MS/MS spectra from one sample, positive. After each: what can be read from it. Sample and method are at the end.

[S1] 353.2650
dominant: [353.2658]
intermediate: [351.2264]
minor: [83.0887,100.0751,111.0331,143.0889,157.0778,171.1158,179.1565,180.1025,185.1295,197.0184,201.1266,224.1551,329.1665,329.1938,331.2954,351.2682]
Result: Best ion formula, uncertain: C21H37O4+. A better scan would help confirm this. Elutes at 9.6 min.

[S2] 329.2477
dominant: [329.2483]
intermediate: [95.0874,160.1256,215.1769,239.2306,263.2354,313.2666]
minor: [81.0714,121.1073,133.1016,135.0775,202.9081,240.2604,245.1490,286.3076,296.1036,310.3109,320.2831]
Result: Composition C22H33O2+; not identified further. A better scan would help confirm this. Elutes at 9.6 min.

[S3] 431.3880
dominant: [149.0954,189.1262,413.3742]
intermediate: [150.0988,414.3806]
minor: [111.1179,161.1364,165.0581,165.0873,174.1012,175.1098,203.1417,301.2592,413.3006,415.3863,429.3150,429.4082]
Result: Best ion formula, uncertain: C29H51O2+. Confidence 0.83. Elutes at 9.6 min.
Peak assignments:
- 111.1179 C8H15+
- 149.0954 C10H13O+
- 175.1098 C12H15O+
- 189.1262 C13H17O+
- 203.1417 C14H19O+
- 413.3742 C29H49O+ (H2O lost)

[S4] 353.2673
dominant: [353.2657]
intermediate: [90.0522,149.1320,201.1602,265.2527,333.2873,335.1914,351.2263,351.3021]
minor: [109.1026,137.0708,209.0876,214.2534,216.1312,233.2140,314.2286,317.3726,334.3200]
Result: Best ion formula, uncertain: C21H37O4+. A better scan would help confirm this. Elutes at 9.6 min.

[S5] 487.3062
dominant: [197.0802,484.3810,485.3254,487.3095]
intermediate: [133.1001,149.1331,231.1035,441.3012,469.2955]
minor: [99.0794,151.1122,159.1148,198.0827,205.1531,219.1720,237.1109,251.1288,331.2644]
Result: Best ion formula, uncertain: C29H43O6+. Confidence 0.61. Elutes at 9.6 min.
Peak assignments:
- 99.0794 C6H11O+
- 133.1001 C10H13+
- 149.1331 C11H17+
- 151.1122 C10H15O+
- 159.1148 C12H15+
- 197.0802 C10H13O4+
- 219.1720 C15H23O+
- 237.1109 C13H17O4+
- 251.1288 C14H19O4+
- 331.2644 C22H35O2+
- 441.3012 C28H41O4+ (CH2O2 lost)
- 469.2955 C29H41O5+ (H2O lost)
- 487.3095 C29H43O6+ precursor

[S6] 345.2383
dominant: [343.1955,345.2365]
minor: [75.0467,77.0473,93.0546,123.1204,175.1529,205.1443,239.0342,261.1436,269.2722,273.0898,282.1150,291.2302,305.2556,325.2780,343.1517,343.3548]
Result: Composition C20H34NaO3+; not identified further. This ion alone may not settle the call. Elutes at 9.7 min.

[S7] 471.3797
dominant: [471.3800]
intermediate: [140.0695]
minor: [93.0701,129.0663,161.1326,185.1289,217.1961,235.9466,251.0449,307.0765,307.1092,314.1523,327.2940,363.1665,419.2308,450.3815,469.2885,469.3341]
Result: Fragments with one fitting formula: 161.1326 C12H17+, 93.0701 C7H9+. No formula scored well. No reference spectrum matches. Elutes at 9.7 min.

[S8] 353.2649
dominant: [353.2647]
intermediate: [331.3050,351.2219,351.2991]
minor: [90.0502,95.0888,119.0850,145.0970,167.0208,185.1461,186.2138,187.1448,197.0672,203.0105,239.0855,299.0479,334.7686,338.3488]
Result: Composition C19H38NaO4+; not identified further. This ion alone may not settle the call. Elutes at 9.7 min.

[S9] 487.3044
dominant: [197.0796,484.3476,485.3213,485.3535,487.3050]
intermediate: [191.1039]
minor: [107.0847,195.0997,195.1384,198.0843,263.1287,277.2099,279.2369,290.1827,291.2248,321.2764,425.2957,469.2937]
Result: Best ion formula, uncertain: C29H43O6+. A better scan would help confirm this. Some main peaks are unassigned, so the spectrum may be mixed. Elutes at 9.7 min.

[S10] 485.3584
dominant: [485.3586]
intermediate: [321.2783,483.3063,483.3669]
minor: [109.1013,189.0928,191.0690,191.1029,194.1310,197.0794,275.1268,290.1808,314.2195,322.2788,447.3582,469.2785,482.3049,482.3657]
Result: Fragments with one fitting formula: 109.1013 C8H13+. No formula scored well. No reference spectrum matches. Elutes at 9.7 min.

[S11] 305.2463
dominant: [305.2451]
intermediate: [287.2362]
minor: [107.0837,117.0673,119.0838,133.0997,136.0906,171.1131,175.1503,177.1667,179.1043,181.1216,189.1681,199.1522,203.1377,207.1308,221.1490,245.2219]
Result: Composition C20H33O2+; not identified further. Elutes at 9.7 min.

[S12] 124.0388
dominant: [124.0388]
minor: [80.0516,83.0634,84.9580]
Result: Best ion formula, uncertain: C6H6NO2+. Elutes at 9.7 min.

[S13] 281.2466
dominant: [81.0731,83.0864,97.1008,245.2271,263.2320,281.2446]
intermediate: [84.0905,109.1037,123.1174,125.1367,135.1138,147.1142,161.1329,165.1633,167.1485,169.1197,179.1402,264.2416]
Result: Composition C18H33O2+; not identified further. A better scan would help confirm this. Elutes at 9.8 min.

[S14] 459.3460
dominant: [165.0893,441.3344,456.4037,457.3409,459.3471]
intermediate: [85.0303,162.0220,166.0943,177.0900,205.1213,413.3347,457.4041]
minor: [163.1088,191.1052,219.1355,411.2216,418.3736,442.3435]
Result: Best ion formula, uncertain: C29H47O4+. Elutes at 9.8 min.

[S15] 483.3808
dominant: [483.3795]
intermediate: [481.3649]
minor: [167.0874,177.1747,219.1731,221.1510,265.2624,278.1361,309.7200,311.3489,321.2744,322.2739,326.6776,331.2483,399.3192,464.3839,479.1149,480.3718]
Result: Best ion formula, uncertain: C30H52NaO3+. A better scan would help confirm this. Elutes at 9.8 min.

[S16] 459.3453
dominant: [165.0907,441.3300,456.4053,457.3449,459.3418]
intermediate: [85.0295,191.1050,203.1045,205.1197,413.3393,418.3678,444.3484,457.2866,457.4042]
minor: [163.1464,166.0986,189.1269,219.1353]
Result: Best ion formula, uncertain: C29H47O4+. Elutes at 9.8 min.

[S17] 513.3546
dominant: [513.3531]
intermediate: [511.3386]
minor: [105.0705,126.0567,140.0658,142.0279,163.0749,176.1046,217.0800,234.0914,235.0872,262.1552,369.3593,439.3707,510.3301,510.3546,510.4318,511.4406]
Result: Best ion formula, uncertain: C30H50NaO5+. A better scan would help confirm this. Elutes at 9.8 min.

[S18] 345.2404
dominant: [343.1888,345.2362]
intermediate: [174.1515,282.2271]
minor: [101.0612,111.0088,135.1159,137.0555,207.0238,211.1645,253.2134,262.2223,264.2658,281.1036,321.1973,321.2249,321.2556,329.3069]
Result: Composition C20H34NaO3+; not identified further. This ion alone may not settle the call. Elutes at 9.8 min.

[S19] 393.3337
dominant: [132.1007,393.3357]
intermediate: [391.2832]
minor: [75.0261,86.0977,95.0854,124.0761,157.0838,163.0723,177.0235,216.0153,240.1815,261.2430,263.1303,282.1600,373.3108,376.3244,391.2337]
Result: Composition C25H45O3+; not identified further. A better scan would help confirm this. Elutes at 9.8 min.

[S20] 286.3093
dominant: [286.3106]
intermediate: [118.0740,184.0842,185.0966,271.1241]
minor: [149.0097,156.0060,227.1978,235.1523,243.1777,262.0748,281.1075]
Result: Best ion formula, uncertain: C18H40NO+. A better scan would help confirm this. Elutes at 9.9 min.

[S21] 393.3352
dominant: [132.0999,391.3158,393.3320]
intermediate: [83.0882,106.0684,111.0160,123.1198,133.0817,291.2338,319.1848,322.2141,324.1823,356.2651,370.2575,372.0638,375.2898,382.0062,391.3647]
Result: Composition C25H45O3+; not identified further. A better scan would help confirm this. Some main peaks are unassigned, so the spectrum may be mixed. Elutes at 9.9 min.

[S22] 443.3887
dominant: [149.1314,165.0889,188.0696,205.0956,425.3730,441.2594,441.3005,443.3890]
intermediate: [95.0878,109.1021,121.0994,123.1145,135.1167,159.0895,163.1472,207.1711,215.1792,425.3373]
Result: Best ion formula, uncertain: C30H51O2+. Elutes at 9.9 min.

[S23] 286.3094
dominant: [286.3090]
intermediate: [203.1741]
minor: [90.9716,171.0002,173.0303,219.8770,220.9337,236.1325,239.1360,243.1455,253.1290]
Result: Best ion formula, uncertain: C18H40NO+. A better scan would help confirm this. Elutes at 9.9 min.

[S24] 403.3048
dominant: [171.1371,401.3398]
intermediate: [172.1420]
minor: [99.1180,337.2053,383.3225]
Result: Tentatively Triethylene glycol bis(2-ethylhexanoate), CCCCC(CC)C(=O)OCCOCCOCCOC(=O)C(CC)CCCC (C22H42O6, [M+H]+). Confidence 0.63. Elutes at 9.9 min.
Candidates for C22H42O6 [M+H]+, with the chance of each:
- Triethylene glycol bis(2-ethylhexanoate), CCCCC(CC)C(=O)OCCOCCOCCOC(=O)C(CC)CCCC, p=63%
- other, p=37%
Peak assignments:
- 99.1180 C7H15+
- 171.1371 C10H19O2+

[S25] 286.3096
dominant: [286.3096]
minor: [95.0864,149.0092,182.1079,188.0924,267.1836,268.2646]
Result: Best ion formula, uncertain: C18H40NO+. A better scan would help confirm this. Elutes at 9.9 min.

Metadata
Organism or sample type: Mus musculus
Acquired on: maXis
Preparation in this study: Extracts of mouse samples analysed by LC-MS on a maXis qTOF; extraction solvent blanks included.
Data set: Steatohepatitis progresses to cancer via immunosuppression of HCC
